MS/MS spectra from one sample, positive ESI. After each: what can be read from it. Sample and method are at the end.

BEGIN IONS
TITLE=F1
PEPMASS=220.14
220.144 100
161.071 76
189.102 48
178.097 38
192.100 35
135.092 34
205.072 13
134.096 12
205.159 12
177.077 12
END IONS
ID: Unassigned. Eluted at 3.9 min.

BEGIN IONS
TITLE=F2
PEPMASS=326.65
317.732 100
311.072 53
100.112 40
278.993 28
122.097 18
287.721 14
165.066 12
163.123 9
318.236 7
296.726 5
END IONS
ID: By mass alone: 122.097 C8H12N+, 100.112 C6H14N+. Eluted at 4.0 min.

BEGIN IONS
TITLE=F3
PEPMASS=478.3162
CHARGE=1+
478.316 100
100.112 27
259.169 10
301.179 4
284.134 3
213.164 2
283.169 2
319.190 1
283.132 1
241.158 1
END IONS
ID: By mass alone: 100.112 C6H14N+. Eluted at 4.0 min.

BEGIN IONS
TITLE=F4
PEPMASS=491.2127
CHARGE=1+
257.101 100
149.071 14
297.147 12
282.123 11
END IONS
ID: No confident match or formula. Eluted at 4.0 min.

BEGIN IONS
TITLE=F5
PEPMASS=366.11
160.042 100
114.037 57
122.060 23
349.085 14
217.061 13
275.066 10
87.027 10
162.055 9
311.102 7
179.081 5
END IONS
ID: By mass alone: 122.060 C7H8NO+. Eluted at 4.0 min.

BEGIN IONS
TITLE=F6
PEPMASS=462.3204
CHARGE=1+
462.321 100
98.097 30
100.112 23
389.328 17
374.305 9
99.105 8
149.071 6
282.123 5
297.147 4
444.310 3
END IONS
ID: By mass alone: 100.112 C6H14N+, 98.097 C6H12N+. Eluted at 4.1 min.

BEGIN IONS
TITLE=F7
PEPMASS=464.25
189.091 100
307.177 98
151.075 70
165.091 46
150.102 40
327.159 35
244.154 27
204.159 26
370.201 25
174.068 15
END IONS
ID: By mass alone: 150.102 C8H12N3+. Eluted at 4.2 min.

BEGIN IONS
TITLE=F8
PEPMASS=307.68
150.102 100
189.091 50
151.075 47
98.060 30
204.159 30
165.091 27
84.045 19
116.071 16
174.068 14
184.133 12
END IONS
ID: By mass alone: 98.060 C5H8NO+, 84.045 C4H6NO+. Often a marker: 84.045 (glutamate or glutamine fragment); isomers are possible. Eluted at 4.3 min.

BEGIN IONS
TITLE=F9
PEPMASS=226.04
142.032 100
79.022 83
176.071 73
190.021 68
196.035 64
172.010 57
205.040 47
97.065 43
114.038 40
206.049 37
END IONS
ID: Unassigned. Eluted at 4.4 min.

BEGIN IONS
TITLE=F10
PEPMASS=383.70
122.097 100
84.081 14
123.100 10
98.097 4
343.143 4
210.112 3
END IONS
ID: By mass alone: 122.097 C8H12N+, 84.081 C5H10N+. Eluted at 4.4 min.

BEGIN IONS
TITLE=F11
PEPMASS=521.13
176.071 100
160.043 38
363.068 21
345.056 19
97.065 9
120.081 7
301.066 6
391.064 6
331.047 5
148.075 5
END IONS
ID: By mass alone: 120.081 C8H10N+, 97.065 C6H9O+. Eluted at 4.4 min.

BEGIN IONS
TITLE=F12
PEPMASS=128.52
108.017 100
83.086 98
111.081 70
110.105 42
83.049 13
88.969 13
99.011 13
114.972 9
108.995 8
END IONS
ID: No annotation. Eluted at 4.4 min.

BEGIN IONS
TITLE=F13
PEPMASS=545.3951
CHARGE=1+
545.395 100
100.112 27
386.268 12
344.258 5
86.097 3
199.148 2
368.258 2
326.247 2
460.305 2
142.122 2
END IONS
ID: By mass alone: 100.112 C6H14N+, 86.097 C5H12N+. Eluted at 4.4 min.

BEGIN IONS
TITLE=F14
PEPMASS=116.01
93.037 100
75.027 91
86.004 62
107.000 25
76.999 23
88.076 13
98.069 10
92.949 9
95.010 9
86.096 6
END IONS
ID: Unknown. Eluted at 4.5 min.

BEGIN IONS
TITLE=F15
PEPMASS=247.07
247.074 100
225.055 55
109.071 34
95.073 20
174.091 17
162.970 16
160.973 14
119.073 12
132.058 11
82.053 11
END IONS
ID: Not annotated. Eluted at 4.5 min.

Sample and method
Acquired on: Q Exactive
Sample metadata: run type: standard; dose: 10 uM; method: Q Exactive; material: mixture of 137 standard compounds
Dataset: 137 Standarts QE No Background
Accession: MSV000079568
